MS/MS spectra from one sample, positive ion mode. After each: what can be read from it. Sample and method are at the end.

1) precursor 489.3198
(133.0873,100) "C6H13O3+"
(89.0618,68)
(177.1139,52) "C8H17O4+"
(144.0804,18)
(233.0821,13) "C13H13O4+"
(87.0463,12)
(155.1033,12)
(134.0926,10)
(281.1736,9) "C11H25N2O6+"
(124.0837,9)
(469.2506,9)
(73.0310,9)
(221.1417,8) "C10H21O5+"
(487.2850,8)
(283.1772,7) "C12H27O7+"
(80.0574,7)
(385.0462,6)
(277.1019,6)
-> Ion formula probably C24H45N2O8+. Another ion of the same compound would help confirm this. Confidence 0.52. Retention time: 3.9 min.

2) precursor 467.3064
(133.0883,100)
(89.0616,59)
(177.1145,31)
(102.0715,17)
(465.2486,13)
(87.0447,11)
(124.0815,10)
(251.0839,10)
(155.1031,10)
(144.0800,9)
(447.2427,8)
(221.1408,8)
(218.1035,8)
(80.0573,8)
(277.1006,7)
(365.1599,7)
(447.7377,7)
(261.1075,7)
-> Low-mass fragments fit 89.0616 C4H9O2+, 87.0447 C4H7O2+. Often a marker: 89.0616 (polyethylene glycol unit); isomers are possible. No formula scored well. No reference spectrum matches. Retention time: 3.8 min.

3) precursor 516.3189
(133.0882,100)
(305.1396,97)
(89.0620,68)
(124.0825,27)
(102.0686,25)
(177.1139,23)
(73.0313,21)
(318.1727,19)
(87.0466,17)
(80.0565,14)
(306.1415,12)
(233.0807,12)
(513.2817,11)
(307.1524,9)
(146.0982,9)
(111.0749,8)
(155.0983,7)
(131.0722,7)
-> Ion formula probably C26H46NO9+. This scan alone may not settle the call. Much of the strong signal is not assigned to this ion. Retention time: 4.0 min.

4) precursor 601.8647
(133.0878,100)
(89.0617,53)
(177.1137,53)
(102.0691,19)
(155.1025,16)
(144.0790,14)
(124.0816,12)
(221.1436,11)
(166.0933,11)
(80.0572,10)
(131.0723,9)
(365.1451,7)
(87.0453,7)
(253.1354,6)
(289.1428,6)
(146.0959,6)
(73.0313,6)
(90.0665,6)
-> Low-mass fragments fit 89.0617 C4H9O2+, 87.0453 C4H7O2+. Often a marker: 89.0617 (polyethylene glycol unit); isomers are possible. No formula scored well. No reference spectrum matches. Retention time: 4.1 min.

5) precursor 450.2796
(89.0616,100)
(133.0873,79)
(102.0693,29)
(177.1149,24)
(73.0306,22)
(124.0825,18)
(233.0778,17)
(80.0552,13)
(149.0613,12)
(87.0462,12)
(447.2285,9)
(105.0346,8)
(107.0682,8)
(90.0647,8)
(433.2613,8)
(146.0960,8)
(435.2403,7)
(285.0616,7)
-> Low-mass fragments fit 89.0616 C4H9O2+. Often a marker: 89.0616 (polyethylene glycol unit); isomers are possible. No formula scored well. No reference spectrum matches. Retention time: 3.8 min.

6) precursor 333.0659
(149.0616,100) "C9H9O2+"
(105.0355,26) "C7H5O+"
(255.1152,16)
(150.0652,10)
(241.0981,4) "C12H14N2NaO2+ (N2O2S lost)"
-> [M+Na]+ of C12H14N4O4S, probably Sulfadimethoxine, COc1cc(NS(=O)(=O)c2ccc(N)cc2)nc(OC)n1. Likely class: Benzene and substituted derivatives. Another ion of the same compound would help confirm this. Confidence 0.71. Retention time: 3.9 min.

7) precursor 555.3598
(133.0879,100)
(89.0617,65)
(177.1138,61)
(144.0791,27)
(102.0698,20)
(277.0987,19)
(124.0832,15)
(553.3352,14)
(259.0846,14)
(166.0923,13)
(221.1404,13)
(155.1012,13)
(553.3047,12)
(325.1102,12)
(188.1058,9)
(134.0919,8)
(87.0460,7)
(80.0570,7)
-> Low-mass fragments fit 89.0617 C4H9O2+, 87.0460 C4H7O2+. Often a marker: 89.0617 (polyethylene glycol unit); isomers are possible. No formula scored well. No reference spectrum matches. Retention time: 4.0 min.

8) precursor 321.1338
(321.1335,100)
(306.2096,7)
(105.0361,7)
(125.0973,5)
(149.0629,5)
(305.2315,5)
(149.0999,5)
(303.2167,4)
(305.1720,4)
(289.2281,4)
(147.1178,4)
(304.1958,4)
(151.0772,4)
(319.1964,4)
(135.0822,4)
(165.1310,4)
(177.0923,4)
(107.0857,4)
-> Composition C15H22NaO6+; not identified further. This scan alone may not settle the call. Retention time: 4.1 min.

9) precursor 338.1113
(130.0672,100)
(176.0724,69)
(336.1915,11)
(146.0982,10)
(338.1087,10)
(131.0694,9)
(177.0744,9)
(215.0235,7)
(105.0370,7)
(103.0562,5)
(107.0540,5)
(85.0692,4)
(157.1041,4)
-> Low-mass fragments fit 146.0982 C10H12N+, 130.0672 C9H8N+, 103.0562 C8H7+. Often a marker: 130.0672 (indole methylene); isomers are possible. No formula scored well. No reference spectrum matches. Retention time: 4.1 min.

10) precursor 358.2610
(163.0770,100) "C10H11O2+"
(105.0357,71)
(209.1199,17)
(153.0904,7)
(164.0794,7)
(149.0631,6)
(306.0742,6)
(95.0871,6) "C7H11+"
(259.1240,6)
(165.0945,6)
(137.0616,5) "C8H9O2+"
(105.0724,5)
(195.1041,5) "C11H15O3+"
(125.0968,5) "C8H13O+"
(125.0619,5) "C7H9O2+"
(167.1062,4)
(137.1010,4)
(181.1230,4) "C11H17O2+"
-> Composition C19H36NO5+; not identified further. This scan alone may not settle the call. Confidence 0.91. Retention time: 4.4 min.

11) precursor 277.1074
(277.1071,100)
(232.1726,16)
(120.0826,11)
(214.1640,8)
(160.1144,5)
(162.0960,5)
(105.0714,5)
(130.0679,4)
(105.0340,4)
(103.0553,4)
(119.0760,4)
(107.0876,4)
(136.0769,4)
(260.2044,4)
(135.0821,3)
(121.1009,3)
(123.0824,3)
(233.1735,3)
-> Low-mass fragments fit 123.0824 C8H11O+, 120.0826 C8H10N+, 107.0876 C8H11+, 105.0714 C8H9+, 103.0553 C8H7+. Often a marker: 120.0826 (phenylalanine immonium); isomers are possible. No formula scored well. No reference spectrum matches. Retention time: 3.9 min.

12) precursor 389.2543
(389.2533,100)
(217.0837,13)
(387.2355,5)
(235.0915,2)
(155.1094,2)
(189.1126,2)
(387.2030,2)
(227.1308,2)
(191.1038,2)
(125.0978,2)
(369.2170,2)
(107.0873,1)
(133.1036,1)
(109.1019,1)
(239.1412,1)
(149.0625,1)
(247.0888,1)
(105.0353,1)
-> Low-mass fragments fit 125.0978 C8H13O+, 109.1019 C8H13+, 107.0873 C8H11+. No formula scored well. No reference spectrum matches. Retention time: 4.2 min.

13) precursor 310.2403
(292.2297,100) "C18H30NO2+ (H2O lost)"
(310.2394,58) "C18H32NO3+ precursor"
(293.2323,25)
(264.2367,15)
(290.2135,12)
(308.2250,11)
(107.0878,8)
(123.0825,8) "C8H11O+"
(133.1041,8)
(125.0974,7) "C8H13O+"
(192.1411,6) "C12H18NO+"
(80.0514,6) "C5H6N+"
(149.0983,6) "C10H13O+"
(105.0723,5)
(195.1526,5)
(264.1977,5) "C16H26NO2+ (C2H6O lost)"
(81.0703,5) "C6H9+"
(83.0890,4)
-> Composition C18H32NO3+; not identified further. This scan alone may not settle the call. Confidence 0.96. Retention time: 4.2 min.

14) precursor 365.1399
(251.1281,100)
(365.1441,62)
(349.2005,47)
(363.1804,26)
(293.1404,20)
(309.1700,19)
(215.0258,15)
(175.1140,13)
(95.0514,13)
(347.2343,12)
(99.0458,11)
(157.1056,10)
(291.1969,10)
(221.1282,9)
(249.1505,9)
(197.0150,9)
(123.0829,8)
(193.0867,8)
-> Low-mass fragments fit 99.0458 C5H7O2+. No formula scored well. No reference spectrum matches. Retention time: 3.8 min.

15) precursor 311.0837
(156.0788,100) "C6H10N3O2+"
(156.0134,39) "C6H6NO2S+"
(108.0463,38) "C6H6NO+"
(92.0516,23)
(311.0839,17) "C12H15N4O4S+ precursor"
(154.0630,12) "C6H8N3O2+"
(245.1057,11) "C12H13N4O2+ (H2O2S lost)"
(173.0605,8)
(218.0251,8) "C6H8N3O4S+ (C6H7N lost)"
(155.0707,8) "C8H11O3+"
(157.0813,6)
(230.0818,5)
-> [M+H]+ of C12H14N4O4S, probably Sulfadimethoxine, COc1cc(NS(=O)(=O)c2ccc(N)cc2)nc(OC)n1. Likely class: Benzene and substituted derivatives. Confidence 0.79. Retention time: 3.9 min.
Ranked candidates for C12H14N4O4S [M+H]+: Sulfadimethoxine, COc1cc(NS(=O)(=O)c2ccc(N)cc2)nc(OC)n1: 0.79; sulphamoprine, COc1cc(OC)nc(NS(=O)(=O)c2ccc(N)cc2)n1: 0.09; Sulfadoxine, COc1ncnc(NS(=O)(=O)c2ccc(N)cc2)c1OC: 0.05; not listed: 0.07

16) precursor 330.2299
(149.0618,100) "C9H9O2+"
(209.1189,31)
(105.0354,20) "C7H5O+"
(125.0622,10)
(163.1151,7)
(150.0651,6)
(191.1082,6)
(127.1130,6) "C8H15O+"
(181.1244,5) "C11H17O2+"
(295.1938,4) "C17H27O4+ (H2O + NH3 lost)"
-> Likely formula C17H28O5 ([M+NH4]+, ion C17H32NO5+). This scan alone may not settle the call. Confidence 0.75. Retention time: 4.3 min.

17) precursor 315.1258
(149.0617,100) "C9H9O2+"
(105.0355,40) "C7H5O+ benzoyl"
(156.0789,33)
(158.0102,12)
(108.0464,10)
(313.0842,8)
(150.0641,7)
(157.0821,7)
(92.0510,5)
-> [M+H]+ of C18H18O5, probably Diethylene glycol dibenzoate, O=C(OCCOCCOC(=O)c1ccccc1)c1ccccc1. Confidence 0.89. Retention time: 3.9 min.
Ranked candidates for C18H18O5 [M+H]+: Diethylene glycol dibenzoate, O=C(OCCOCCOC(=O)c1ccccc1)c1ccccc1: 0.89; not listed: 0.11

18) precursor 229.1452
(105.0356,100) "C7H5O+"
(149.0616,79) "C9H9O2+ (C3H12O2 lost)"
(105.0715,27) "C8H9+"
(119.0866,23) "C9H11+"
(147.1188,23) "C11H15+ (CH6O4 lost)"
(93.0729,18)
(157.1030,13) "C12H13+ (H8O4 lost)"
(175.1126,13) "C12H15O+ (3 H2O lost)"
(123.1187,12) "C9H15+"
(91.0570,12)
(121.1036,11)
(133.1019,10) "C10H13+ (C2H8O4 lost)"
(77.0398,10) "C6H5+"
(97.0670,9)
(109.1018,9) "C8H13+"
(129.0721,9) "C10H9+"
(131.0869,9) "C10H11+ (C2H10O4 lost)"
(95.0506,8) "C6H7O+"
-> Likely formula C12H20O4 ([M+H]+, ion C12H21O4+). Confidence 0.87. Retention time: 4.3 min.

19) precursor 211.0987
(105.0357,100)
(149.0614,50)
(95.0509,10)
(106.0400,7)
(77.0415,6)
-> Ion formula probably C11H15O4+. This scan alone may not settle the call. Much of the strong signal is not assigned to this ion. Retention time: 4.0 min.

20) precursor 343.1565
(163.0773,100) "C10H11O2+"
(105.0351,88) "C7H5O+"
(145.0663,24) "C10H9O+"
(181.0513,15) "C9H9O4+"
(155.1098,13)
(164.0794,13)
(119.0888,8)
(123.0819,8) "C8H11O+"
(117.0721,7) "C9H9+"
(247.0895,6)
(149.0977,6) "C10H13O+"
(127.1128,6) "C8H15O+"
(137.0982,6) "C9H13O+"
(223.1450,6)
(165.0935,6) "C10H13O2+"
(151.1174,6)
(81.0712,5) "C6H9+"
(95.0881,5)
-> Likely Di(propylene glycol) dibenzoate, CC(COCC(C)OC(=O)c1ccccc1)OC(=O)c1ccccc1 or a close isomer (C20H22O5, [M+H]+). Confidence 0.74. Retention time: 4.2 min.
Ranked candidates for C20H22O5 [M+H]+: Di(propylene glycol) dibenzoate, CC(COCC(C)OC(=O)c1ccccc1)OC(=O)c1ccccc1: 0.45; 2-(2-benzoyloxypropoxy)propyl benzoate, CC(COC(=O)c1ccccc1)OCC(C)OC(=O)c1ccccc1: 0.14; 3-(3-benzoyloxypropoxy)propyl benzoate, O=C(OCCCOCCCOC(=O)c1ccccc1)c1ccccc1: 0.09; not listed: 0.32

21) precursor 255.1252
(149.0615,100) "C9H9O2+"
(105.0353,71) "C7H5O+ benzoyl"
(169.0877,19) "C9H13O3+ (C4H6O2 lost)"
(121.0309,18)
(141.0924,11) "C8H13O2+"
(95.0878,10)
(151.0771,9) "C9H11O2+"
(150.0662,6)
(105.0735,6)
(106.0396,6)
(215.0270,5)
(109.0666,5) "C7H9O+"
(137.0966,5) "C9H13O+"
(109.1039,4)
(123.0771,4)
-> [M+H]+ of C13H18O5, probably 2-[2-(2-hydroxyethoxy)ethoxy]ethyl benzoate, O=C(OCCOCCOCCO)c1ccccc1. Likely class: Benzene and substituted derivatives. Confidence 0.76. Retention time: 3.9 min.
Ranked candidates for C13H18O5 [M+H]+: 2-[2-(2-hydroxyethoxy)ethoxy]ethyl benzoate, O=C(OCCOCCOCCO)c1ccccc1: 0.76; not listed: 0.24

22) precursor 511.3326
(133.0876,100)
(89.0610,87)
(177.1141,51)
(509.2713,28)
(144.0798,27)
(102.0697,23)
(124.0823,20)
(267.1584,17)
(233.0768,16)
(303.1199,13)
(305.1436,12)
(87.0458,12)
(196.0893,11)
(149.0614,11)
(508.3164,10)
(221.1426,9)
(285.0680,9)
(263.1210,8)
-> Low-mass fragments fit 89.0610 C4H9O2+, 87.0458 C4H7O2+. Often a marker: 89.0610 (polyethylene glycol unit); isomers are possible. No formula scored well. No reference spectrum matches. Retention time: 3.9 min.

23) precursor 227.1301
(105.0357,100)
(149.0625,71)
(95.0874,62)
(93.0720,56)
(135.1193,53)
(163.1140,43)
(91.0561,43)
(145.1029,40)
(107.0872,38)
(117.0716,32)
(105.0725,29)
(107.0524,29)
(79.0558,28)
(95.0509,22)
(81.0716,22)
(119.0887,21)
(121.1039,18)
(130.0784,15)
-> Likely formula C12H18O4 ([M+H]+, ion C12H19O4+). Much of the strong signal is not assigned to this ion. Retention time: 4.2 min.

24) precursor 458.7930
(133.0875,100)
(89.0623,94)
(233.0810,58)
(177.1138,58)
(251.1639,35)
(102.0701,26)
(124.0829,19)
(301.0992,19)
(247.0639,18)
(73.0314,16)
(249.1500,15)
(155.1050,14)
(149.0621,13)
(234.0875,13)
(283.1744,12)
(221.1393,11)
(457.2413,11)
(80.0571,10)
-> No formula scored well. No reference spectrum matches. Retention time: 3.8 min.

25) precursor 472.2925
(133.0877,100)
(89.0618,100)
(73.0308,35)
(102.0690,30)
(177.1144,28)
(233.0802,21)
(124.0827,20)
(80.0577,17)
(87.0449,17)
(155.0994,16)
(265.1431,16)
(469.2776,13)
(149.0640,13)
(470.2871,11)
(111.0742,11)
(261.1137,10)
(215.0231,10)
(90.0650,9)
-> Ion formula probably C24H42NO8+. This scan alone may not settle the call. Much of the strong signal is not assigned to this ion. Retention time: 3.9 min.

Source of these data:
Species: Homo sapiens
Mass spectrometer: maXis
Preparation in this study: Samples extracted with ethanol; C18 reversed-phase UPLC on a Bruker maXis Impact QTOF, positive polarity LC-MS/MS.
Clinical group: healthy late preterm infant
Method: C18 RP-UPLC maXis Impact positive mode
Material: feces
